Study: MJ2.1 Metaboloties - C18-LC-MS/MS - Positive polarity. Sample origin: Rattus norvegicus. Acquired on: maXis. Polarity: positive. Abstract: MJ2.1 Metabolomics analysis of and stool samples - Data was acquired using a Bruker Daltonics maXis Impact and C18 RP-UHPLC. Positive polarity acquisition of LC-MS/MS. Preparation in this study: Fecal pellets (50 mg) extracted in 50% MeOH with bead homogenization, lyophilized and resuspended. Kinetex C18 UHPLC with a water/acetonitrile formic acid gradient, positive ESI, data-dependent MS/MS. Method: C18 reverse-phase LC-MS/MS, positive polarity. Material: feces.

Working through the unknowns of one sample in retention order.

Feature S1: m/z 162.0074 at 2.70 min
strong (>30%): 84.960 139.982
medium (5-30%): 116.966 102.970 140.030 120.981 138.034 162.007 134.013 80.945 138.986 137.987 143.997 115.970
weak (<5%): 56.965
Reads as inorganic or metal-containing ion. Confidence 0.80.

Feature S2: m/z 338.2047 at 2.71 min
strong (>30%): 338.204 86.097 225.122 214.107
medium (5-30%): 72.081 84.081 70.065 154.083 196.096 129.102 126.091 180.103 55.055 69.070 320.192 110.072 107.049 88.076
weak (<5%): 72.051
C15H29N3NaO4+; most likely C15H29N3O4 as [M+Na]+. No structure assigned. This ion alone may not settle the call. Confidence 0.80.
Assigned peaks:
55.055 C4H7+
69.070 C5H9+
70.065 C4H8N+
72.081 C4H10N+
84.081 C5H10N+
86.097 C5H12N+
88.076 C4H10NO+
107.049 C7H7O+
110.072 C5H8N3+
126.091 C7H12NO+
129.102 C6H13N2O+
196.096 C10H14NO3+
214.107 C10H16NO4+
225.122 C9H18N2NaO3+
338.204 precursor

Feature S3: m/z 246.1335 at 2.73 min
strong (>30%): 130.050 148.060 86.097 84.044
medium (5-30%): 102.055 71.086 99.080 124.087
[M+H]+ of C11H19NO5; best candidate, uncertain: Glu-C6:0, CCCCCC(=O)NC(CCC(=O)O)C(=O)O. Confidence 0.50.
Assigned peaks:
71.086 C5H11+
84.044 C4H6NO+
86.097 C5H12N+
99.080 C6H11O+
102.055 C4H8NO2+
130.050 C5H8NO3+
148.060 C5H10NO4+ loss of C6H10O
Possible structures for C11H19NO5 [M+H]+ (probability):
Glu-C6:0, CCCCCC(=O)NC(CCC(=O)O)C(=O)O 50%
2-(3-methylpentanoylamino)pentanedioic acid, CCC(C)CC(=O)NC(CCC(=O)O)C(=O)O 4%
something else 46%

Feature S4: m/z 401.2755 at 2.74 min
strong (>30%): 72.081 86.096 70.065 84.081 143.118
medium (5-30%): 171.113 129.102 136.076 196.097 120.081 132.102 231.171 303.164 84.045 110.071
Tentatively CCC(C)C(NC(=O)C(NC(=O)C(C)NC(=O)C(N)C(C)C)C(C)C)C(=O)O or a related isomer (C19H36N4O5, [M+H]+). Confidence 0.51.
Assigned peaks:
70.065 C4H8N+
72.081 C4H10N+
84.045 C4H6NO+
84.081 C5H10N+
86.096 C5H12N+
110.071 C5H8N3+
120.081 C8H10N+
129.102 C6H13N2O+
132.102 C6H14NO2+
136.076 C8H10NO+
143.118 C7H15N2O+
171.113 C8H15N2O2+
196.097 C10H14NO3+
231.171 C11H23N2O3+

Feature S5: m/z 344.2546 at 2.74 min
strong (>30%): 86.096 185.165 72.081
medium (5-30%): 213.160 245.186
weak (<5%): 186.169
Tentatively Val-Leu-Ile, CCC(C)C(NC(=O)C(CC(C)C)NC(=O)C(N)C(C)C)C(=O)O or a related isomer (C17H33N3O4, [M+H]+). Class: Polypeptides. Confidence 0.52.
Assigned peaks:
72.081 C4H10N+
86.096 C5H12N+
185.165 C10H21N2O+
213.160 C11H21N2O2+
245.186 C12H25N2O3+ loss of C5H9NO
Possible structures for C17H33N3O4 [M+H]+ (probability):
Val-Ile-Ile, CCC(C)C(NC(=O)C(NC(=O)C(N)C(C)C)C(C)CC)C(=O)O 6%
Val-Ile-Leu, CCC(C)C(NC(=O)C(N)C(C)C)C(=O)NC(CC(C)C)C(=O)O 4%
Val-Leu-Ile, CCC(C)C(NC(=O)C(CC(C)C)NC(=O)C(N)C(C)C)C(=O)O 3%
something else 87%

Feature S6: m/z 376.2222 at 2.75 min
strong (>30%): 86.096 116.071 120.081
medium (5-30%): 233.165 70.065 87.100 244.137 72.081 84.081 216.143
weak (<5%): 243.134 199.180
Tentatively Leu-Phe-Pro, CC(C)CC(N)C(=O)NC(Cc1ccccc1)C(=O)N1CCCC1C(=O)O or a related isomer (C20H29N3O4, [M+H]+). Confidence 0.52.
Assigned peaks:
70.065 C4H8N+
72.081 C4H10N+
84.081 C5H10N+
86.096 C5H12N+
116.071 C5H10NO2+
120.081 C8H10N+
199.180 C11H23N2O+
233.165 C14H21N2O+
243.134 C11H19N2O4+
Possible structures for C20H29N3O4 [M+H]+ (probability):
Leu-Phe-Pro, CC(C)CC(N)C(=O)NC(Cc1ccccc1)C(=O)N1CCCC1C(=O)O 25%
Ile-Phe-Pro, CCC(C)C(N)C(=O)NC(Cc1ccccc1)C(=O)N1CCCC1C(=O)O 9%
Phe-Leu-Pro, CC(C)CC(NC(=O)C(N)Cc1ccccc1)C(=O)N1CCCC1C(=O)O 4%
Phe-Ile-Pro, CCC(C)C(NC(=O)C(N)Cc1ccccc1)C(=O)N1CCCC1C(=O)O 4%
something else 58%

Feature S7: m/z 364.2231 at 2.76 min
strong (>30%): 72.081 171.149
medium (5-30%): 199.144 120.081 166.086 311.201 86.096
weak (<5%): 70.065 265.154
Likely Val-Val-Phe, CC(C)C(N)C(=O)NC(C(=O)NC(Cc1ccccc1)C(=O)O)C(C)C or a close isomer (C19H29N3O4, [M+H]+). Class: Polypeptides. Confidence 0.76.
Assigned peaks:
70.065 C4H8N+
72.081 C4H10N+
86.096 C5H12N+
120.081 C8H10N+
166.086 C9H12NO2+
171.149 C9H19N2O+
199.144 C10H19N2O2+
265.154 C14H21N2O3+ loss of C5H9NO
Possible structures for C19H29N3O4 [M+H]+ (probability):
Val-Val-Phe, CC(C)C(N)C(=O)NC(C(=O)NC(Cc1ccccc1)C(=O)O)C(C)C 76%
something else 24%

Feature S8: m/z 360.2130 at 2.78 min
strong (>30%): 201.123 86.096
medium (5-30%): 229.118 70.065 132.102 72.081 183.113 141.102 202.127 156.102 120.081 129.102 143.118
Tentatively Asp-Leu-Ile, CCC(C)C(NC(=O)C(CC(C)C)NC(=O)C(N)CC(=O)O)C(=O)O or a related isomer (C16H29N3O6, [M+H]+). Confidence 0.51.
Assigned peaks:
70.065 C4H8N+
72.081 C4H10N+
86.096 C5H12N+
120.081 C8H10N+
129.102 C6H13N2O+
132.102 C6H14NO2+
141.102 C7H13N2O+
143.118 C7H15N2O+
156.102 C8H14NO2+
183.113 C9H15N2O2+
201.123 C9H17N2O3+
229.118 C10H17N2O4+
Possible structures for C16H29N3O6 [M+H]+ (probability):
Asp-Ile-Ile, CCC(C)C(NC(=O)C(NC(=O)C(N)CC(=O)O)C(C)CC)C(=O)O 11%
Asp-Leu-Ile, CCC(C)C(NC(=O)C(CC(C)C)NC(=O)C(N)CC(=O)O)C(=O)O 8%
Asp-Leu-Leu, CC(C)CC(NC(=O)C(CC(C)C)NC(=O)C(N)CC(=O)O)C(=O)O 7%
Asp-Ile-Leu, CCC(C)C(NC(=O)C(N)CC(=O)O)C(=O)NC(CC(C)C)C(=O)O 7%
something else 67%

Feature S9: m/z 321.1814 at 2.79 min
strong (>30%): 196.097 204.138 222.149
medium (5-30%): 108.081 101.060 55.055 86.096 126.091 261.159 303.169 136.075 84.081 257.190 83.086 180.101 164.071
Best ion formula, uncertain: C17H25N2O4+. A better scan would help confirm this. Confidence 0.72.
Assigned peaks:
55.055 C4H7+
83.086 C6H11+
84.081 C5H10N+
86.096 C5H12N+
101.060 C5H9O2+
108.081 C7H10N+
126.091 C7H12NO+
136.075 C8H10NO+
164.071 C9H10NO2+
180.101 C10H14NO2+
196.097 C10H14NO3+
204.138 C13H18NO+
222.149 C13H20NO2+ loss of C4H5NO2
261.159 C15H21N2O2+ loss of C2H4O2

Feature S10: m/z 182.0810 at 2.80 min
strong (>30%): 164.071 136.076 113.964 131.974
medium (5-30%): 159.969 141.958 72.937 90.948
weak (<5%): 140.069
Best ion formula, uncertain: C9H12NO3+. Confidence 0.68.
Assigned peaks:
136.076 C8H10NO+ loss of CH2O2
164.071 C9H10NO2+ loss of H2O
Possible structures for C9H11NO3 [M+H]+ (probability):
Tyrosine, NC(Cc1ccc(O)cc1)C(=O)O 12%
something else 88%

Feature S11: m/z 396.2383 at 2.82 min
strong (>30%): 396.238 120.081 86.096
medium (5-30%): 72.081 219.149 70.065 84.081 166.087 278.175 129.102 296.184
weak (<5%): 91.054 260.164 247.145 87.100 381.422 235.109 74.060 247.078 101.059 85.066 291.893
By mass alone: 129.102 C6H13N2O+, 120.081 C8H10N+, 91.054 C7H7+, 86.096 C5H12N+, 85.066 C5H9O+, 84.081 C5H10N+, 74.060 C3H8NO+, 72.081 C4H10N+, 70.065 C4H8N+. Possible markers: 120.081 (phenylalanine immonium), 86.096 (leucine or isoleucine immonium), 84.081 (lysine or pipecolate immonium). No formula scored well. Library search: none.

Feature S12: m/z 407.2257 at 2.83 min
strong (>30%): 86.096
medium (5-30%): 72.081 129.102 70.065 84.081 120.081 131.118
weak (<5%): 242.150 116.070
C20H31N4O5+; most likely C20H30N4O5 as [M+H]+. No structure assigned. Confidence 0.99.
Assigned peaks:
70.065 C4H8N+
72.081 C4H10N+
84.081 C5H10N+
86.096 C5H12N+
116.070 C5H10NO2+
120.081 C8H10N+
129.102 C6H13N2O+
131.118 C6H15N2O+
242.150 C11H20N3O3+
Possible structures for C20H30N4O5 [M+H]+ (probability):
Leu-Gln-Phe, CC(C)CC(N)C(=O)NC(CCC(N)=O)C(=O)NC(Cc1ccccc1)C(=O)O 27%
Ile-Gln-Phe, CCC(C)C(N)C(=O)NC(CCC(N)=O)C(=O)NC(Cc1ccccc1)C(=O)O 3%
something else 70%

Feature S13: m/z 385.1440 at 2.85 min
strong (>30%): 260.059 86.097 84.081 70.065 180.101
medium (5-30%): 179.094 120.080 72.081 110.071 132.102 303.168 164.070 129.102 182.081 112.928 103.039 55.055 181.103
By mass alone: 120.080 C8H10N+, 110.071 C5H8N3+, 103.039 C4H7O3+, 86.097 C5H12N+, 84.081 C5H10N+, 72.081 C4H10N+, 70.065 C4H8N+, 55.055 C4H7+. Possible markers: 120.080 (phenylalanine immonium), 86.097 (leucine or isoleucine immonium), 84.081 (lysine or pipecolate immonium). No formula scored well. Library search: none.

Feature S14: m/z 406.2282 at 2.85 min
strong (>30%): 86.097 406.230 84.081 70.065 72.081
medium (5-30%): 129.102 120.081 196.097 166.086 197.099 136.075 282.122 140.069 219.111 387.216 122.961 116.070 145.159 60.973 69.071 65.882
By mass alone: 145.159 C9H21O+, 120.081 C8H10N+, 116.070 C5H10NO2+, 86.097 C5H12N+, 84.081 C5H10N+, 72.081 C4H10N+, 70.065 C4H8N+, 69.071 C5H9+. Possible markers: 120.081 (phenylalanine immonium), 86.097 (leucine or isoleucine immonium), 84.081 (lysine or pipecolate immonium). No formula scored well. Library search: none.

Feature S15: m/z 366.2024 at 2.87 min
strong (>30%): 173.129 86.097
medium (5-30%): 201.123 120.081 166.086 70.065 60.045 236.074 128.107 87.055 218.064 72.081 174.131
Tentatively Ser-Leu-Phe, CC(C)CC(NC(=O)C(N)CO)C(=O)NC(Cc1ccccc1)C(=O)O or a related isomer (C18H27N3O5, [M+H]+). Class: Polypeptides. Confidence 0.53.
Assigned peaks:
60.045 C2H6NO+
70.065 C4H8N+
72.081 C4H10N+
86.097 C5H12N+
87.055 C3H7N2O+
120.081 C8H10N+
128.107 C7H14NO+
166.086 C9H12NO2+
173.129 C8H17N2O2+
201.123 C9H17N2O3+
Possible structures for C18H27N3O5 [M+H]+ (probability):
Ser-Leu-Phe, CC(C)CC(NC(=O)C(N)CO)C(=O)NC(Cc1ccccc1)C(=O)O 26%
Ser-Ile-Phe, CCC(C)C(NC(=O)C(N)CO)C(=O)NC(Cc1ccccc1)C(=O)O 7%
something else 67%

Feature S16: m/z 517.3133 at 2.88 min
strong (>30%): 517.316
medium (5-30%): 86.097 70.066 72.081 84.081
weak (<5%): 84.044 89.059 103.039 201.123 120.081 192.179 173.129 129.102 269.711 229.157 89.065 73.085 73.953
By mass alone: 129.102 C6H13N2O+, 120.081 C8H10N+, 103.039 C4H7O3+, 89.059 C4H9O2+, 86.097 C5H12N+, 84.081 C5H10N+, 84.044 C4H6NO+, 72.081 C4H10N+, 70.066 C4H8N+. Possible markers: 86.097 (leucine or isoleucine immonium), 84.081 (lysine or pipecolate immonium), 70.066 (proline immonium). Tentative formulas, best first: C26H41N6O5+ (79% of fragment height); C25H45N2O9+ (75% of fragment height). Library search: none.

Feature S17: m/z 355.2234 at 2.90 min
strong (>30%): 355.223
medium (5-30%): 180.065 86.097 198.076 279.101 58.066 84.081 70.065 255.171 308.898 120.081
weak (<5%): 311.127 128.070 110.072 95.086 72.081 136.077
By mass alone: 120.081 C8H10N+, 95.086 C7H11+, 86.097 C5H12N+, 84.081 C5H10N+, 72.081 C4H10N+, 70.065 C4H8N+, 58.066 C3H8N+. Possible markers: 120.081 (phenylalanine immonium), 86.097 (leucine or isoleucine immonium), 84.081 (lysine or pipecolate immonium). No formula scored well. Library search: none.

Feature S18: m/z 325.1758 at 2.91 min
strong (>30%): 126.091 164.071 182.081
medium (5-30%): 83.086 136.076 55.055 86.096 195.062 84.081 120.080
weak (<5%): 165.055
Best ion formula, uncertain: C16H25N2O5+. Confidence 0.58.
Assigned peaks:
55.055 C4H7+
83.086 C6H11+
84.081 C5H10N+
86.096 C5H12N+
120.080 C8H10N+
126.091 C7H12NO+
136.076 C8H10NO+
164.071 C9H10NO2+
165.055 C9H9O3+
182.081 C9H12NO3+

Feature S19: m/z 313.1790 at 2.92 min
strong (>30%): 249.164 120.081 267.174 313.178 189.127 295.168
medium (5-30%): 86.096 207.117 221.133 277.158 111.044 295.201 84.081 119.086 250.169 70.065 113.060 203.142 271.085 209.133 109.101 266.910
Neutral losses: H2O to 295.168, CH2O2 to 267.174, CH2O2 + H2O to 249.164. By mass alone: 120.081 C8H10N+, 119.086 C9H11+, 109.101 C8H13+, 86.096 C5H12N+, 84.081 C5H10N+, 70.065 C4H8N+. Possible markers: 120.081 (phenylalanine immonium), 86.096 (leucine or isoleucine immonium). No formula scored well. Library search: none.

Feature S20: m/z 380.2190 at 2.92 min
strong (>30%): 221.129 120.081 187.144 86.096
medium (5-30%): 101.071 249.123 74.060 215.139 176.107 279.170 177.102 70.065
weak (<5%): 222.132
C19H30N3O5+; most likely C19H29N3O5 as [M+H]+. No structure assigned. Class: Polypeptides. Confidence 0.99.
Assigned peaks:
70.065 C4H8N+
74.060 C3H8NO+
86.096 C5H12N+
101.071 C4H9N2O+
120.081 C8H10N+
176.107 C11H14NO+
177.102 C10H13N2O+
187.144 C9H19N2O2+
215.139 C10H19N2O3+
221.129 C12H17N2O2+
249.123 C13H17N2O3+
279.170 C15H23N2O3+
Possible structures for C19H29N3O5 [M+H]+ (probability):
Thr-Phe-Ile, CCC(C)C(NC(=O)C(Cc1ccccc1)NC(=O)C(N)C(C)O)C(=O)O 16%
Thr-Phe-Leu, CC(C)CC(NC(=O)C(Cc1ccccc1)NC(=O)C(N)C(C)O)C(=O)O 5%
something else 79%

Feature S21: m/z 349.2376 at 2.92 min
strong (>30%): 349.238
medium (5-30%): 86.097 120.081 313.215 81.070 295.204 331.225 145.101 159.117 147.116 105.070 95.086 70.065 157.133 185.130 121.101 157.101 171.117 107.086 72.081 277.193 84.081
Neutral losses: 2 H2O to 313.215. By mass alone: 171.117 C13H15+, 159.117 C12H15+, 157.101 C12H13+, 147.116 C11H15+, 145.101 C11H13+, 121.101 C9H13+, 120.081 C8H10N+, 107.086 C8H11+, 105.070 C8H9+, 95.086 C7H11+, 86.097 C5H12N+, 84.081 C5H10N+, 81.070 C6H9+, 72.081 C4H10N+, 70.065 C4H8N+. Possible markers: 120.081 (phenylalanine immonium), 86.097 (leucine or isoleucine immonium), 84.081 (lysine or pipecolate immonium). No formula scored well. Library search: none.

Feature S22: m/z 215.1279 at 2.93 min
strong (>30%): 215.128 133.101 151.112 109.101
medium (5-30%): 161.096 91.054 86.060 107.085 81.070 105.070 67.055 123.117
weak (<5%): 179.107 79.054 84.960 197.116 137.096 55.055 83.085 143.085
Tentatively the lipid FA 11:2;O2 (C11H18O4, [M+H]+). Confidence 0.59.
Assigned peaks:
55.055 C4H7+
67.055 C5H7+
79.054 C6H7+
81.070 C6H9+
83.085 C6H11+
91.054 C7H7+
105.070 C8H9+
107.085 C8H11+
109.101 C8H13+
123.117 C9H15+ loss of C2H4O4
133.101 C10H13+ loss of CH6O4
137.096 C9H13O+ loss of C2H6O3
143.085 C11H11+ loss of H8O4
151.112 C10H15O+ loss of CH2O2 + H2O
161.096 C11H13O+ loss of 3 H2O
179.107 C11H15O2+ loss of 2 H2O
215.128 precursor
